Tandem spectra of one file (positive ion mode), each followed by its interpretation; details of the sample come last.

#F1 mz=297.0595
[101.025] 7; [105.033] 100 <C7H5O+ (loss of C6H8O7)>; [106.034] 19; [110.067] 9; [169.957] 7; [183.992] 12; [221.884] 14; [248.065] 8; [273.041] 9; [295.067] 29
What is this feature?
Ion C13H13O8+, likely [M+H]+ of C13H12O8; structure open. A better scan would help confirm this. (p = 0.72). Eluted at 1.8 min.
Ranked candidates for C13H12O8 [M+H]+: 2-(2-benzoyloxy-2-oxoethyl)-2-hydroxybutanedioic acid, O=C(O)CC(O)(CC(=O)OC(=O)c1ccccc1)C(=O)O, p=8%; 2-benzoyloxypropane-1,2,3-tricarboxylic acid, O=C(O)CC(CC(=O)O)(OC(=O)c1ccccc1)C(=O)O, p=5%; other, p=87%

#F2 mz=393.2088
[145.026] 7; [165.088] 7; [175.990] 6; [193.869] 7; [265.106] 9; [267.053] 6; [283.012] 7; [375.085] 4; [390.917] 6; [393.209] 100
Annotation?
The ion is C16H34NaO9+. Another ion of the same compound would help confirm this. Eluted at 1.8 min.

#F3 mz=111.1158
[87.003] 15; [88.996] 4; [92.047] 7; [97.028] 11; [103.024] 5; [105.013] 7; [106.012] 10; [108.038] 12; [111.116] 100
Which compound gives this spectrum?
Tentative composition C8H15+. A better scan would help confirm this. Eluted at 1.8 min.

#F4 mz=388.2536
[89.059] 38 <C4H9O2+>; [103.042] 5; [133.086] 33 <C6H13O3+>; [177.054] 37 <C10H9O3+>; [177.108] 21; [252.097] 6; [265.173] 7; [371.226] 100 <C16H35O9+ (loss of NH3)>; [372.227] 9; [388.248] 15 <C16H38NO9+ precursor>
Best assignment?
Tentative composition C16H38NO9+. Another ion of the same compound would help confirm this. (p = 0.71). Eluted at 1.8 min.

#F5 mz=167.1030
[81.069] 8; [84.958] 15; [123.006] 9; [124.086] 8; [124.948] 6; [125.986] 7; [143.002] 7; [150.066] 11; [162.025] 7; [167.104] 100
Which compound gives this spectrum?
Tentative composition C8H16NaO2+. Another ion of the same compound would help confirm this. Eluted at 1.8 min.

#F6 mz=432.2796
[86.094] 8; [87.044] 9 <C4H7O2+>; [89.059] 12 <C4H9O2+>; [133.084] 82; [177.111] 10 <C8H17O4+>; [307.969] 9; [371.233] 15; [415.250] 100 <C18H39O10+ (loss of NH3)>; [416.267] 20; [432.283] 33 <C18H42NO10+ precursor>
Annotation?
Tentative composition C18H42NO10+. Another ion of the same compound would help confirm this. (p = 0.71). Eluted at 2.0 min.

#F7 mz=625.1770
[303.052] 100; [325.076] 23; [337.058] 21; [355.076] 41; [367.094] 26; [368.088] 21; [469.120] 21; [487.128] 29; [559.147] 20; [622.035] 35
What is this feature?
Tentative composition C28H33O16+. Eluted at 2.0 min.

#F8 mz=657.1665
[145.045] 18; [177.049] 11; [304.067] 7; [318.039] 28; [333.060] 100 <C16H13O8+>; [334.057] 13; [340.081] 7; [460.665] 8; [467.319] 8; [500.528] 8
What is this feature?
Ion C28H33O18+, likely [M+H]+ of C28H32O18; structure open. Class: Flavonoids. (p = 0.80). Eluted at 2.0 min.

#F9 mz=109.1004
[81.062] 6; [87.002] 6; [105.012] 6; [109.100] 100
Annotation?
Tentative composition C8H13+. A better scan would help confirm this. Eluted at 2.0 min.

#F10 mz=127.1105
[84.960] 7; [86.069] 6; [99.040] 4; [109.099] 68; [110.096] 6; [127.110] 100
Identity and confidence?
Tentative composition C8H15O+. A better scan would help confirm this. Eluted at 2.0 min.

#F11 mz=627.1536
[85.034] 13; [144.097] 13; [145.048] 23 <C6H9O4+>; [191.033] 25 <C10H7O4+>; [257.039] 17; [303.045] 100; [337.040] 13 <C11H13O12+>; [353.247] 13; [463.117] 19; [470.110] 12
Identity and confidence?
[M+H]+ of C27H30O17; a weak lead is Quercetin-3,4'-O-di-beta-glucoside, O=c1c(OC2OC(CO)C(O)C(O)C2O)c(-c2ccc(OC3OC(CO)C(O)C(O)C3O)c(O)c2)oc2cc(O)cc(O)c12 or something close to it. (p = 0.65). Eluted at 2.1 min.

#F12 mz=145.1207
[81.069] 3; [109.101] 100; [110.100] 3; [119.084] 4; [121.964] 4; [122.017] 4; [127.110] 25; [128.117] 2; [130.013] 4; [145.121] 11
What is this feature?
Losses from the precursor: H2O to 127.110. No formula scored well. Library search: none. Eluted at 2.2 min.

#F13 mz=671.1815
[127.039] 3; [261.043] 3; [289.034] 4; [301.032] 9 <C15H9O7+>; [332.053] 24; [333.056] 6; [347.075] 100 <C17H15O8+>; [348.080] 20; [349.076] 8 <C13H17O11+>; [509.126] 5 <C23H25O13+ (loss of C6H10O5)>
Annotation?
Ion C29H35O18+, likely [M+H]+ of C29H34O18; structure open. Class: Flavonoids. (p = 0.94). Eluted at 2.2 min.
Ranked candidates for C29H34O18 [M+H]+: COc1cc(-c2oc3cc(O)c(OC)c(O)c3c(=O)c2OC2OC(COC3OC(CO)C(O)C(O)C3O)C(O)C(O)C2O)ccc1O, p=8%; Limocitrin 3-O-sophoroside, COc1cc(-c2oc3c(OC)c(O)cc(O)c3c(=O)c2OC2OC(CO)C(O)C(O)C2OC2OC(CO)C(O)C(O)C2O)ccc1O, p=3%; COc1cc(-c2oc3c(OC)c(O)cc(O)c3c(=O)c2OC2OC(COC3OC(CO)C(O)C(O)C3O)C(O)C(O)C2O)ccc1O (in silico), p=3%; other, p=86%

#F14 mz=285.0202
[92.050] 7 <C6H6N+ (loss of C4H4ClN3O2S)>; [108.042] 25; [109.102] 12; [120.090] 6; [130.012] 6; [156.011] 100 <C6H6NO2S+ (loss of C4H4ClN3)>; [157.013] 6; [161.135] 5; [245.048] 12; [285.024] 36
Best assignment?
Tentatively Sulfaclozine, Nc1ccc(S(=O)(=O)Nc2cncc(Cl)n2)cc1 (C10H9ClN4O2S, [M+H]+). (p = 0.58). Eluted at 2.3 min.
Ranked candidates for C10H9ClN4O2S [M+H]+: Sulfaclozine, Nc1ccc(S(=O)(=O)Nc2cncc(Cl)n2)cc1, p=58%; Sulfachloropyridazine, Nc1ccc(S(=O)(=O)Nc2ccc(Cl)nn2)cc1, p=36%; other, p=6%

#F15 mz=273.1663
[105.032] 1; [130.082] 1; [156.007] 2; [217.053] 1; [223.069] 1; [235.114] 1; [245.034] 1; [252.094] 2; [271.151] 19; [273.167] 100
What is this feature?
The ion is C12H26NaO5+. Another ion of the same compound would help confirm this. Eluted at 2.3 min.

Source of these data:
Species: Citrus sinensis
Mass spectrometer: maXis 4G
Preparation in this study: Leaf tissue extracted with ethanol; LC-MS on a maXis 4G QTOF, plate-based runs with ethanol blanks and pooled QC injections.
Material: leaf
Strain: Valencia orange
Extract: ethanol
Data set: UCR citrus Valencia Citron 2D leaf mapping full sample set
